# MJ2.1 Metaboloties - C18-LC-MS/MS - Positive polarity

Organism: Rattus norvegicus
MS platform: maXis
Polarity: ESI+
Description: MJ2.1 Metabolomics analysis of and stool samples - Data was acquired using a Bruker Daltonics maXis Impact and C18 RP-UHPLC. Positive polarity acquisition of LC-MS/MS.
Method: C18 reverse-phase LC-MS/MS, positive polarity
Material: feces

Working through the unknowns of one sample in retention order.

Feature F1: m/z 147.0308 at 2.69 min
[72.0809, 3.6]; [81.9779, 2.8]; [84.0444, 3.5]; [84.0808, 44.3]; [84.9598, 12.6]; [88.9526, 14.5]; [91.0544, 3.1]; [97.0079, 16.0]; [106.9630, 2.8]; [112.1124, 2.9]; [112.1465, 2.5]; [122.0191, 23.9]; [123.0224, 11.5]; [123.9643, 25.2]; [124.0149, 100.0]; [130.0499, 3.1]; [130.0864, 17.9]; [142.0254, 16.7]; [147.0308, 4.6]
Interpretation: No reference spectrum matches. Formula: undetermined.

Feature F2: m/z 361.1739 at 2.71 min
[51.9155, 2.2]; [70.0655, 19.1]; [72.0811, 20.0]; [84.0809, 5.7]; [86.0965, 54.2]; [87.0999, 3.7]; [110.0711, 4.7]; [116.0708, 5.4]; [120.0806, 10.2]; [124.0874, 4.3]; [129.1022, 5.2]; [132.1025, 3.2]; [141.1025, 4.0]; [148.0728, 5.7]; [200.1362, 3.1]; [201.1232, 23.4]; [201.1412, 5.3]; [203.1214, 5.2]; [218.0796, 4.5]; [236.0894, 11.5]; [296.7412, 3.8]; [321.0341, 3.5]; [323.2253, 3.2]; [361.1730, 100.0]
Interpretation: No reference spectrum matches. Formula: undetermined. Fragments with one fitting formula: 141.1025 C7H13N2O+, 132.1025 C6H14NO2+, 120.0806 C8H10N+, 116.0708 C5H10NO2+, 110.0711 C5H8N3+, 86.0965 C5H12N+, 84.0809 C5H10N+, 72.0811 C4H10N+, 70.0655 C4H8N+. Possible markers: 120.0806 (phenylalanine immonium), 86.0965 (leucine or isoleucine immonium), 70.0655 (proline immonium).

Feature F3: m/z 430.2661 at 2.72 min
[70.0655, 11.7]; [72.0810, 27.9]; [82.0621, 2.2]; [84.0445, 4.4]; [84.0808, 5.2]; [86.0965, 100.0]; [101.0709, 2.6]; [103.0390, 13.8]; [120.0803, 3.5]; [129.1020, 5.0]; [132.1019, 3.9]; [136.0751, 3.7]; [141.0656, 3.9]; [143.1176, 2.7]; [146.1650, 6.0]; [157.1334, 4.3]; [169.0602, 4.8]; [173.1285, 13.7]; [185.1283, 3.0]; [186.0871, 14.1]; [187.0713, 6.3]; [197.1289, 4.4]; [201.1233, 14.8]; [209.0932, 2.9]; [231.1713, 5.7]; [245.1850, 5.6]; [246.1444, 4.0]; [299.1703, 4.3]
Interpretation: Ion C19H36N5O6+, likely [M+H]+ of C19H35N5O6; structure open. (p = 0.89).
Peak assignments: 70.0655 C4H8N+; 72.0810 C4H10N+; 84.0445 C4H6NO+; 84.0808 C5H10N+; 86.0965 C5H12N+; 103.0390 C4H7O3+; 129.1020 C6H13N2O+; 146.1650 C7H20N3+; 157.1334 C8H17N2O+; 169.0602 C7H9N2O3+; 173.1285 C8H17N2O2+; 186.0871 C7H12N3O3+; 187.0713 C7H11N2O4+; 197.1289 C10H17N2O2+; 201.1233 C9H17N2O3+; 231.1713 C11H23N2O3+ (C8H13N3O3 lost); 299.1703 C13H23N4O4+ (C6H13NO2 lost)

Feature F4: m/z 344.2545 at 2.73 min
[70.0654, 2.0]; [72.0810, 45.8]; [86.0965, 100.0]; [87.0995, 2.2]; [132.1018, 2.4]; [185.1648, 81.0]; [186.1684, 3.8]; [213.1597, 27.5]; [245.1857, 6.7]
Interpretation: Tentatively Val-Leu-Ile, CCC(C)C(NC(=O)C(CC(C)C)NC(=O)C(N)C(C)C)C(=O)O or a related isomer (C17H33N3O4, [M+H]+). Likely class: Polypeptides. (p = 0.52).
Ranked candidates for C17H33N3O4 [M+H]+: Val-Ile-Ile, CCC(C)C(NC(=O)C(NC(=O)C(N)C(C)C)C(C)CC)C(=O)O, p=6%; Val-Ile-Leu, CCC(C)C(NC(=O)C(N)C(C)C)C(=O)NC(CC(C)C)C(=O)O, p=4%; Val-Leu-Ile, CCC(C)C(NC(=O)C(CC(C)C)NC(=O)C(N)C(C)C)C(=O)O, p=3%; not listed, p=87%
Peak assignments: 72.0810 C4H10N+; 86.0965 C5H12N+; 185.1648 C10H21N2O+ (C7H13NO3 lost); 213.1597 C11H21N2O2+ (C6H13NO2 lost); 245.1857 C12H25N2O3+ (C5H9NO lost)

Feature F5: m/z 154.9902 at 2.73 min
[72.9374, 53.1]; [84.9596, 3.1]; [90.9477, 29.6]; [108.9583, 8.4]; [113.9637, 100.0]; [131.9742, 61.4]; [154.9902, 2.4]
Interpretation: Likely inorganic or metal-containing ion. (p = 0.80)

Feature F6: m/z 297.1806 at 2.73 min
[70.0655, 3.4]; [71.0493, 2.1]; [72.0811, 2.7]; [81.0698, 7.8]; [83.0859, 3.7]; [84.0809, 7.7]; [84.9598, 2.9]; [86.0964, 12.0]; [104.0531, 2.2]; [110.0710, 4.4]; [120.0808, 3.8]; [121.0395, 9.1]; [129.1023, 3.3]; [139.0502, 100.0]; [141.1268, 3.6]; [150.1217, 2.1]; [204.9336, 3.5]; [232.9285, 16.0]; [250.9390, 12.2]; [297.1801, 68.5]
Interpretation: Tentative composition C15H25N2O4+. May be an in-source fragment. (p = 0.65).
Peak assignments: 81.0698 C6H9+; 84.0809 C5H10N+; 86.0964 C5H12N+; 121.0395 C6H5N2O+ (C9H20O3 lost); 139.0502 C6H7N2O2+ (C9H18O2 lost); 297.1801 C15H25N2O4+ (precursor)

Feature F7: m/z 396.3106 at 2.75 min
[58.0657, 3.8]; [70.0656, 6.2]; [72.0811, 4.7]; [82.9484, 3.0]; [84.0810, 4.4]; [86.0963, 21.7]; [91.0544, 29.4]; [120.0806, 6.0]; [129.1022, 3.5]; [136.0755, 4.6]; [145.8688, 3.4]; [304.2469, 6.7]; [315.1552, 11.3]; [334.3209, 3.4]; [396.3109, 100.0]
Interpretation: Tentative composition C23H42NO4+. Another ion of the same compound would help confirm this. (p = 0.69).
Peak assignments: 58.0657 C3H8N+; 70.0656 C4H8N+; 72.0811 C4H10N+; 84.0810 C5H10N+; 86.0963 C5H12N+; 91.0544 C7H7+; 120.0806 C8H10N+; 136.0755 C8H10NO+; 304.2469 C16H34NO4+ (C7H8 lost); 396.3109 C23H42NO4+ (precursor)

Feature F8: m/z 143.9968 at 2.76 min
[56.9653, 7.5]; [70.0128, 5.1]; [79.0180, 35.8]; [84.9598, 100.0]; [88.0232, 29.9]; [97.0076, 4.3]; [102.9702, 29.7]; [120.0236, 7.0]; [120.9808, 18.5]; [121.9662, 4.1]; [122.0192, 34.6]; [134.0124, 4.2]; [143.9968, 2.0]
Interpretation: Likely inorganic or metal-containing ion. A better scan would help confirm this. (p = 0.78)

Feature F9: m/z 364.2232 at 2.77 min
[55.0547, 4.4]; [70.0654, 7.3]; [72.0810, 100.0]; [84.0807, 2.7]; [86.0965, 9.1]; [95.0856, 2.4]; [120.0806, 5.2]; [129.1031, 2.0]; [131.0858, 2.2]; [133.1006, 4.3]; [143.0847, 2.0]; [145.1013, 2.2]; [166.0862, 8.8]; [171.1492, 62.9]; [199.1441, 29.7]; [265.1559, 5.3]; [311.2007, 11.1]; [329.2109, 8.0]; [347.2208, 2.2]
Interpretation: Likely Val-Val-Phe, CC(C)C(N)C(=O)NC(C(=O)NC(Cc1ccccc1)C(=O)O)C(C)C or a close isomer (C19H29N3O4, [M+H]+). Likely class: Polypeptides. (p = 0.74).
Ranked candidates for C19H29N3O4 [M+H]+: Val-Val-Phe, CC(C)C(N)C(=O)NC(C(=O)NC(Cc1ccccc1)C(=O)O)C(C)C, p=74%; not listed, p=26%
Peak assignments: 55.0547 C4H7+; 70.0654 C4H8N+; 72.0810 C4H10N+; 86.0965 C5H12N+; 120.0806 C8H10N+; 133.1006 C10H13+; 166.0862 C9H12NO2+ (C10H18N2O2 lost); 171.1492 C9H19N2O+ (C10H11NO3 lost); 199.1441 C10H19N2O2+ (C9H11NO2 lost); 265.1559 C14H21N2O3+ (C5H9NO lost); 311.2007 C19H25N3O+•

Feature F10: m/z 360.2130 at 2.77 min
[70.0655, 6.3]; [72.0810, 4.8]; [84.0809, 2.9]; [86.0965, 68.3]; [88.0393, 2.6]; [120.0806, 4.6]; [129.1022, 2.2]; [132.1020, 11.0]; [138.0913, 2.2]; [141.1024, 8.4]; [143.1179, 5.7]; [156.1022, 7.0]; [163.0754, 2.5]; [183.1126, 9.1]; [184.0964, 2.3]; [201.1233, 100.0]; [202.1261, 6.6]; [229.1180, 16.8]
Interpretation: Tentatively Asp-Leu-Ile, CCC(C)C(NC(=O)C(CC(C)C)NC(=O)C(N)CC(=O)O)C(=O)O or a related isomer (C16H29N3O6, [M+H]+). (p = 0.51).
Ranked candidates for C16H29N3O6 [M+H]+: Asp-Ile-Ile, CCC(C)C(NC(=O)C(NC(=O)C(N)CC(=O)O)C(C)CC)C(=O)O, p=11%; Asp-Leu-Ile, CCC(C)C(NC(=O)C(CC(C)C)NC(=O)C(N)CC(=O)O)C(=O)O, p=8%; Asp-Leu-Leu, CC(C)CC(NC(=O)C(CC(C)C)NC(=O)C(N)CC(=O)O)C(=O)O, p=7%; Asp-Ile-Leu, CCC(C)C(NC(=O)C(N)CC(=O)O)C(=O)NC(CC(C)C)C(=O)O, p=7%; not listed, p=67%
Peak assignments: 70.0655 C4H8N+; 72.0810 C4H10N+; 86.0965 C5H12N+; 120.0806 C8H10N+; 132.1020 C6H14NO2+; 141.1024 C7H13N2O+; 143.1179 C7H15N2O+; 156.1022 C8H14NO2+; 183.1126 C9H15N2O2+ (C7H15NO4 lost); 201.1233 C9H17N2O3+ (C7H13NO3 lost); 229.1180 C10H17N2O4+ (C6H13NO2 lost)

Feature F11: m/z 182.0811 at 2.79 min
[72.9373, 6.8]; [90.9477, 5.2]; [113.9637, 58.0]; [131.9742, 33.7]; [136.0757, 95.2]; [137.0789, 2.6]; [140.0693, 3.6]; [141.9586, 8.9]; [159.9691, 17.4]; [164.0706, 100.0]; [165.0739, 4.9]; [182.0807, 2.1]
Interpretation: Ion C9H12NO3+, likely [M+H]+ of C9H11NO3; structure open. (p = 0.90).
Peak assignments: 136.0757 C8H10NO+ (CH2O2 lost); 164.0706 C9H10NO2+ (H2O lost); 182.0807 C9H12NO3+ (precursor)

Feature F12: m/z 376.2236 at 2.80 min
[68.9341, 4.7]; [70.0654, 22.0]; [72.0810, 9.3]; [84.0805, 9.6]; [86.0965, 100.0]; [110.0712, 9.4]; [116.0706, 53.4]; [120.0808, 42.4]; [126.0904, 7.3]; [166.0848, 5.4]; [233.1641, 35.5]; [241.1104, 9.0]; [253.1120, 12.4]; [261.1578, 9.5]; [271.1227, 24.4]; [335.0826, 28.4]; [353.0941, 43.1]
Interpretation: Tentatively Leu-Phe-Pro, CC(C)CC(N)C(=O)NC(Cc1ccccc1)C(=O)N1CCCC1C(=O)O or a related isomer (C20H29N3O4, [M+H]+). (p = 0.52).
Ranked candidates for C20H29N3O4 [M+H]+: Leu-Phe-Pro, CC(C)CC(N)C(=O)NC(Cc1ccccc1)C(=O)N1CCCC1C(=O)O, p=25%; Ile-Phe-Pro, CCC(C)C(N)C(=O)NC(Cc1ccccc1)C(=O)N1CCCC1C(=O)O, p=9%; Phe-Leu-Pro, CC(C)CC(NC(=O)C(N)Cc1ccccc1)C(=O)N1CCCC1C(=O)O, p=4%; Phe-Ile-Pro, CCC(C)C(NC(=O)C(N)Cc1ccccc1)C(=O)N1CCCC1C(=O)O, p=4%; not listed, p=58%
Peak assignments: 70.0654 C4H8N+; 72.0810 C4H10N+; 84.0805 C5H10N+; 86.0965 C5H12N+; 110.0712 C5H8N3+; 116.0706 C5H10NO2+; 120.0808 C8H10N+; 126.0904 C7H12NO+; 233.1641 C14H21N2O+ (C6H9NO3 lost)

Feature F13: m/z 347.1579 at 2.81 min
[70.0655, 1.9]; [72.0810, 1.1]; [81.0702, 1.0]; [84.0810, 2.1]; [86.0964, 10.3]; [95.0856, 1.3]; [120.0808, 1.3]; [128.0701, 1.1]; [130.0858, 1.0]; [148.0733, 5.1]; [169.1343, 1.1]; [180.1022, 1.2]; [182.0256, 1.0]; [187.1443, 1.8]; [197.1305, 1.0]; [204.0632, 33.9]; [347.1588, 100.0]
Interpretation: Tentative composition C16H24N2NaO5+. Another ion of the same compound would help confirm this. (p = 0.58).
Peak assignments: 70.0655 C4H8N+; 84.0810 C5H10N+; 86.0964 C5H12N+; 148.0733 C7H11NNaO+ (C9H13NO4 lost); 187.1443 C9H19N2O2+ (C7H5NaO3 lost); 204.0632 C9H11NNaO3+ (C7H13NO2 lost); 347.1588 C16H24N2NaO5+ (precursor)

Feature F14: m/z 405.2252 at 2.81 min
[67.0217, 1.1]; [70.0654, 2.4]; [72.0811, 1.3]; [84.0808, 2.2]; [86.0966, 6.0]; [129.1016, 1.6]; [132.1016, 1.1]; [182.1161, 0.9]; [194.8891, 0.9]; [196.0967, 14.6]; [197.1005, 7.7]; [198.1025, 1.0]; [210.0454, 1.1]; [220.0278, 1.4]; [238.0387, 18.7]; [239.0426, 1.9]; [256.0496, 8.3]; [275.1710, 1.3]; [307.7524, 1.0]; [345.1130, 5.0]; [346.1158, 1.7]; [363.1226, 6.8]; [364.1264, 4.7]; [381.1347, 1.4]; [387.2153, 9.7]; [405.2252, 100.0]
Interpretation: Tentative composition C18H33N2O8+. A better scan would help confirm this.

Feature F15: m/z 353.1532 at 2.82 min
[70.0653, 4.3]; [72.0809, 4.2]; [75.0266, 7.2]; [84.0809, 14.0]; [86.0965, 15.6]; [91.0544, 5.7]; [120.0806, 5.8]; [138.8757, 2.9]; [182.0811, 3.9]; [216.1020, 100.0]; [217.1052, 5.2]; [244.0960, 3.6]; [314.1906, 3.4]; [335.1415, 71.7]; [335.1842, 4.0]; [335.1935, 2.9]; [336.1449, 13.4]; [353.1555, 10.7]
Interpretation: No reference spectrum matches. Tentative formulas, best first: C17H25N2O4S+ 0.54. If right, neutral C17H24N2O4S, [M+H]+. Assuming C17H25N2O4S+: peaks explained: 335.1415 C17H23N2O3S+, 216.1020 C13H14NO2+, 120.0806 C8H10N+, 91.0544 C7H7+, 86.0965 C5H12N+, 84.0809 C5H10N+, 75.0266 C3H7S+, 72.0809 C4H10N+, 70.0653 C4H8N+.
